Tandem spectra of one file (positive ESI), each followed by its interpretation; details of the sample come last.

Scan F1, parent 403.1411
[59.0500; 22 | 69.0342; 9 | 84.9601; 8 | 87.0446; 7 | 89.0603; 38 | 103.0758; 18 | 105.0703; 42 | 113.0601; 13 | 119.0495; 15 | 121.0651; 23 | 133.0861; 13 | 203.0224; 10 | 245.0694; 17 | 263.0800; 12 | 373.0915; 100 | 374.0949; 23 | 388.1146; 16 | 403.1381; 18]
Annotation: Low-mass fragments fit 133.0861 C6H13O3+, 121.0651 C8H9O+, 113.0601 C6H9O2+, 105.0703 C8H9+, 103.0758 C5H11O2+, 89.0603 C4H9O2+, 87.0446 C4H7O2+, 69.0342 C4H5O+, 59.0500 C3H7O+. Eluted at 12.3 min.

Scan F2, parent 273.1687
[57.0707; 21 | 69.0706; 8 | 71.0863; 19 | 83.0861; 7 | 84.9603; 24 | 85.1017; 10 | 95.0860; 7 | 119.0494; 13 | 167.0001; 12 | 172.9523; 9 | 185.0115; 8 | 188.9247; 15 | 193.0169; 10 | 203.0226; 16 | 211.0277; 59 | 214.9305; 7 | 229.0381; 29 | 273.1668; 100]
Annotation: Low-mass fragments fit 95.0860 C7H11+, 85.1017 C6H13+, 83.0861 C6H11+, 71.0863 C5H11+, 69.0706 C5H9+, 57.0707 C4H9+. Eluted at 12.3 min.

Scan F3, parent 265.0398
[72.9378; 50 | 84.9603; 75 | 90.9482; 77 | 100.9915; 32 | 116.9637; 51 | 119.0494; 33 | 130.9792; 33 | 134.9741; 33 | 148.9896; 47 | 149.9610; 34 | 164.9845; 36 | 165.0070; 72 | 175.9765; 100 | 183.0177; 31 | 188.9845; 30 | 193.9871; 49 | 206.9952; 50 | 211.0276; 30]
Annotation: Probably not a sample metabolite as such: iron adduct ion, FeC8H18N2O2Cl+. Estimated probability 0.88. Eluted at 12.3 min.

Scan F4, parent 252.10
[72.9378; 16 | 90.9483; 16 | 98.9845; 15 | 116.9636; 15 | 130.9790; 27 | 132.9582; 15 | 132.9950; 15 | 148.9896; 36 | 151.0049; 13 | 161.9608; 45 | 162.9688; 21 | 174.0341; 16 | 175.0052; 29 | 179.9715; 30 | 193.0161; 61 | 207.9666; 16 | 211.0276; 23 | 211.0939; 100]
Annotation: Probably not a sample metabolite as such: iron adduct ion, FeC7H22N3O3+. Estimated probability 0.85. Eluted at 12.3 min.

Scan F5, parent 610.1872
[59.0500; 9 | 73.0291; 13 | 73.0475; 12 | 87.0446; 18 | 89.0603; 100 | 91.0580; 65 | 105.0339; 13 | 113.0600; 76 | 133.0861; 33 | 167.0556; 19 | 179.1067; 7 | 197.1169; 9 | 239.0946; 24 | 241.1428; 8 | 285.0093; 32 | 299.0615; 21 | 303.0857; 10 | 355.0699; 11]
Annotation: Low-mass fragments fit 133.0861 C6H13O3+, 113.0600 C6H9O2+, 89.0603 C4H9O2+, 87.0446 C4H7O2+, 73.0291 C3H5O2+, 59.0500 C3H7O+. Eluted at 12.3 min.

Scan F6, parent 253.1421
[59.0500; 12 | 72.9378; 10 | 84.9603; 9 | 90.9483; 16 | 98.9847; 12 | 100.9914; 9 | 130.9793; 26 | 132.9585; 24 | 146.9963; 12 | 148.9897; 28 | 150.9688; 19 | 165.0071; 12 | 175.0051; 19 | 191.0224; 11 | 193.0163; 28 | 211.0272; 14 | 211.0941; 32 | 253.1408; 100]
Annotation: Low-mass fragments fit 59.0500 C3H7O+. Eluted at 12.3 min.

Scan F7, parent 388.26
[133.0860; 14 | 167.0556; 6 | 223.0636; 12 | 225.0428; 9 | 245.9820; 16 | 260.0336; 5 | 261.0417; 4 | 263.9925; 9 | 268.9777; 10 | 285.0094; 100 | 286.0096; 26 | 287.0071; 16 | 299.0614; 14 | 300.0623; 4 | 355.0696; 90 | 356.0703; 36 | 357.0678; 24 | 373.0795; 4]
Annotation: Likely siloxane background ion. Estimated probability 0.95. Eluted at 12.3 min.

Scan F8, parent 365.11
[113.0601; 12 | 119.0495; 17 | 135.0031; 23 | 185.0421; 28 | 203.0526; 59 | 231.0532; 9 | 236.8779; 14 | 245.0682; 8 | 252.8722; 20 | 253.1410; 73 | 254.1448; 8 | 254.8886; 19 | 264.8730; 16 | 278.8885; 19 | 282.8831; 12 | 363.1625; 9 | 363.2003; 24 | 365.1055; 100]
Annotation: Low-mass fragments fit 113.0601 C6H9O2+. Eluted at 12.4 min.

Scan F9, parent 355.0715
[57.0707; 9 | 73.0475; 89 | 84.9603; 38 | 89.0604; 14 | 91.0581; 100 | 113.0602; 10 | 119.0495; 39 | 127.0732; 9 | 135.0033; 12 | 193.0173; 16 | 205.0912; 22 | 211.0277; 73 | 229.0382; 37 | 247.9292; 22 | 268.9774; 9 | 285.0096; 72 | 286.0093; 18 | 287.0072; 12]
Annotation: Likely siloxane background ion. This scan alone may not settle the call. Estimated probability 0.87. Eluted at 12.4 min.

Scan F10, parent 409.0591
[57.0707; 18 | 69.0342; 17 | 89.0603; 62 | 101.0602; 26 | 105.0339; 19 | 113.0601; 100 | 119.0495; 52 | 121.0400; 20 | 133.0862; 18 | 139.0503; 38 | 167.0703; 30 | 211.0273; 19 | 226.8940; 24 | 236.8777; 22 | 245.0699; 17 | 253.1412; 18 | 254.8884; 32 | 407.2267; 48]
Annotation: Low-mass fragments fit 139.0503 C6H7N2O2+, 133.0862 C6H13O3+, 113.0601 C6H9O2+, 101.0602 C5H9O2+, 89.0603 C4H9O2+, 69.0342 C4H5O+, 57.0707 C4H9+. Eluted at 12.4 min.

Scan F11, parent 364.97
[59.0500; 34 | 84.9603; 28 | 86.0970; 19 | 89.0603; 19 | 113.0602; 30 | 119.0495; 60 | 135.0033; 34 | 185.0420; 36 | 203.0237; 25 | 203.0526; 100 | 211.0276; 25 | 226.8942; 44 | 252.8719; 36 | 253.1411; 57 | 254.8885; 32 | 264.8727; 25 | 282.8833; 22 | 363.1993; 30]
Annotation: Low-mass fragments fit 113.0602 C6H9O2+, 89.0603 C4H9O2+, 86.0970 C5H12N+, 59.0500 C3H7O+. Eluted at 12.4 min.

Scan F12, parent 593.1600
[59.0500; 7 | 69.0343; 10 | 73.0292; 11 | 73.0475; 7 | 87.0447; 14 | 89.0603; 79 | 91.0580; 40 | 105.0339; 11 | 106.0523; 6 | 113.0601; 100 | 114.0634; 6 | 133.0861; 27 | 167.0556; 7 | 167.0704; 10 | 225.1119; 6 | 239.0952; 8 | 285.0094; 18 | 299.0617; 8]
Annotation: Low-mass fragments fit 133.0861 C6H13O3+, 113.0601 C6H9O2+, 89.0603 C4H9O2+, 87.0447 C4H7O2+, 73.0292 C3H5O2+, 69.0343 C4H5O+, 59.0500 C3H7O+. Eluted at 12.4 min.

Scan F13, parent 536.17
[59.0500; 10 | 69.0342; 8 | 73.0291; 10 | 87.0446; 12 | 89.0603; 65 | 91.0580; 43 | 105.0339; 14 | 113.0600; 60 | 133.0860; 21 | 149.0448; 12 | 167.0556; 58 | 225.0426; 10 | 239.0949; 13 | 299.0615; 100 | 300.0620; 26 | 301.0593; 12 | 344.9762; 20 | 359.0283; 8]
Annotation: Likely siloxane background ion. This scan alone may not settle the call. Estimated probability 0.93. Eluted at 12.4 min.

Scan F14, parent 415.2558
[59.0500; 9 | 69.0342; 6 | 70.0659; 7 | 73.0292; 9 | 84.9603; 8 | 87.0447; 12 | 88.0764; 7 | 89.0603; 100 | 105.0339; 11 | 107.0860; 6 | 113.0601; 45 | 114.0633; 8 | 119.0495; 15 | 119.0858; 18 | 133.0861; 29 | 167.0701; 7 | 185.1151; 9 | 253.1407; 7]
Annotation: Low-mass fragments fit 133.0861 C6H13O3+, 119.0858 C9H11+, 113.0601 C6H9O2+, 107.0860 C8H11+, 89.0603 C4H9O2+, 88.0764 C4H10NO+, 87.0447 C4H7O2+, 73.0292 C3H5O2+, 70.0659 C4H8N+, 69.0342 C4H5O+, 59.0500 C3H7O+. Eluted at 12.4 min.

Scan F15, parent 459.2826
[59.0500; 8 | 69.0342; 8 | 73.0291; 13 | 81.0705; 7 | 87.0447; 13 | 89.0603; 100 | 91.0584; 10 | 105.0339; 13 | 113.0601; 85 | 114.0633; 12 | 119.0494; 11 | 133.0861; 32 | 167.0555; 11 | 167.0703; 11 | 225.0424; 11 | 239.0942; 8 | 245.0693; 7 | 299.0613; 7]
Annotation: Low-mass fragments fit 133.0861 C6H13O3+, 113.0601 C6H9O2+, 89.0603 C4H9O2+, 87.0447 C4H7O2+, 81.0705 C6H9+, 73.0291 C3H5O2+, 69.0342 C4H5O+, 59.0500 C3H7O+. Eluted at 12.4 min.

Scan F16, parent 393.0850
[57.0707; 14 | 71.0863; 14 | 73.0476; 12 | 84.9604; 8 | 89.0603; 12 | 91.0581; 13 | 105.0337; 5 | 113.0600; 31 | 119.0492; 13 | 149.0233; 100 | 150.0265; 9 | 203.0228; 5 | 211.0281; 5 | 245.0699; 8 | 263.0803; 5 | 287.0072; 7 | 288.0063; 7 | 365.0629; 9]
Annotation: Low-mass fragments fit 113.0600 C6H9O2+, 89.0603 C4H9O2+, 71.0863 C5H11+. Eluted at 12.4 min.

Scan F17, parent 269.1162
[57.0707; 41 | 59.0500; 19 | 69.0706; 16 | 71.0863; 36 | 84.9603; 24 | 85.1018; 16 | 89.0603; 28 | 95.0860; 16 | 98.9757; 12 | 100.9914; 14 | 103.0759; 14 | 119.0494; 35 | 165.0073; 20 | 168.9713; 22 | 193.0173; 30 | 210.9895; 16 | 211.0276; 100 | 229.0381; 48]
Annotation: Low-mass fragments fit 103.0759 C5H11O2+, 95.0860 C7H11+, 89.0603 C4H9O2+, 85.1018 C6H13+, 71.0863 C5H11+, 69.0706 C5H9+, 59.0500 C3H7O+, 57.0707 C4H9+. Eluted at 12.4 min.

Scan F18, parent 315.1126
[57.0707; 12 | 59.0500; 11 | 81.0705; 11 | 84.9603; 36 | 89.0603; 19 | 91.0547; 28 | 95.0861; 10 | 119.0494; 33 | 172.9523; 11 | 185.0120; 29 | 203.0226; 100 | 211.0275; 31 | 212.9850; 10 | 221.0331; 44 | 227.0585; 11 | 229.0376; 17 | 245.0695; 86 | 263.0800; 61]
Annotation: Likely metal adduct ion. Estimated probability 0.51. Eluted at 12.4 min.

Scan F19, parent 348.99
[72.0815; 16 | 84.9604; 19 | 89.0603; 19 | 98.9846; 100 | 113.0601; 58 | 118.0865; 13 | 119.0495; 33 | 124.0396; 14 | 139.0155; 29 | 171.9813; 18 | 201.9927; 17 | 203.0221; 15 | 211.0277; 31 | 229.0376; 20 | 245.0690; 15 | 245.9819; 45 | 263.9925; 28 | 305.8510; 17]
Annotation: Low-mass fragments fit 124.0396 C6H6NO2+, 118.0865 C5H12NO2+, 113.0601 C6H9O2+, 89.0603 C4H9O2+, 72.0815 C4H10N+. Eluted at 12.4 min.

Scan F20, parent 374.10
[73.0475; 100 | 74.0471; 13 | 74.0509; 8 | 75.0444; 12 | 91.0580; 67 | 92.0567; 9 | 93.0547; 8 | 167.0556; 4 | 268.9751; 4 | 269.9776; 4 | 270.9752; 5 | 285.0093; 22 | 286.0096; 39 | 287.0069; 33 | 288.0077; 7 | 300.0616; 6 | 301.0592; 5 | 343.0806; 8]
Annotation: Likely metal adduct ion. Estimated probability 0.53. Eluted at 12.5 min.

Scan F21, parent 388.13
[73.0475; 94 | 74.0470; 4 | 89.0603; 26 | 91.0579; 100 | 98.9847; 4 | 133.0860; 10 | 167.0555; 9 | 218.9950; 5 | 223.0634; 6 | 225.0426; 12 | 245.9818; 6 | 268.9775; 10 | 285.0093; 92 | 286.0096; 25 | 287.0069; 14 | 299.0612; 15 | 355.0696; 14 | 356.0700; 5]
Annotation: Likely siloxane background ion. Estimated probability 0.95. Eluted at 12.5 min.

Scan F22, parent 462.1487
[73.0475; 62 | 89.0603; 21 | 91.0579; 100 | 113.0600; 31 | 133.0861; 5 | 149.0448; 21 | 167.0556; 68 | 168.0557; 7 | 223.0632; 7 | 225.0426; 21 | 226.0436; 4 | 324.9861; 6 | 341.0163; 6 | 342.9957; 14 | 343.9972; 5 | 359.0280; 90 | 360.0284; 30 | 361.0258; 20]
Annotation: Likely siloxane background ion. Estimated probability 0.95. Eluted at 12.5 min.

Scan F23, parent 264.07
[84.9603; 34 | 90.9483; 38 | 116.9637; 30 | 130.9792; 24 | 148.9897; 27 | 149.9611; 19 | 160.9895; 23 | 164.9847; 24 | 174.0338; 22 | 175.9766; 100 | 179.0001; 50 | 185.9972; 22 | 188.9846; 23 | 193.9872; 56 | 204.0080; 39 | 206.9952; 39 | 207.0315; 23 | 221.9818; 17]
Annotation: Probably not a sample metabolite as such: iron adduct ion, FeC7H20N4OS+. Estimated probability 0.81. Eluted at 12.5 min.

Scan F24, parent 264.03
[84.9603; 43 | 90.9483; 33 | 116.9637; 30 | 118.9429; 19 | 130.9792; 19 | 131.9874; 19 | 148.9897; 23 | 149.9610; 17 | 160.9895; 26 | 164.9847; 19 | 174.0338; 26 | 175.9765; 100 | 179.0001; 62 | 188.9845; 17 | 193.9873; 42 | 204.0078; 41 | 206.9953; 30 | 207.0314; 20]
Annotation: Probably not a sample metabolite as such: iron adduct ion, FeC9H15NO3Na+. Estimated probability 0.86. Eluted at 12.5 min.

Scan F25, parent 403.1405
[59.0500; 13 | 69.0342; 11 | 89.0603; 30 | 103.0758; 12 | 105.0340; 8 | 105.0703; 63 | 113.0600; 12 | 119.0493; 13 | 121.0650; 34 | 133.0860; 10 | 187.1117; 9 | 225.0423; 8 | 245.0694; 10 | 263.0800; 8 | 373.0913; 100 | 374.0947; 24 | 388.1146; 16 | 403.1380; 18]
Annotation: Low-mass fragments fit 121.0650 C8H9O+, 113.0600 C6H9O2+, 105.0703 C8H9+, 103.0758 C5H11O2+, 89.0603 C4H9O2+, 69.0342 C4H5O+, 59.0500 C3H7O+. Eluted at 12.5 min.

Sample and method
Species: Theonella swinhoei
Mass spectrometer: Q Exactive
Preparation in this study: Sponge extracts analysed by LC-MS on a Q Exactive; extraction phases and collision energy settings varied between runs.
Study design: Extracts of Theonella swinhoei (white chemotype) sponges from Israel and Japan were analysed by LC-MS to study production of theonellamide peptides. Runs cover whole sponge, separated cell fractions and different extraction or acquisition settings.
Project: Theonella swinhoei (white chemotype)
Repository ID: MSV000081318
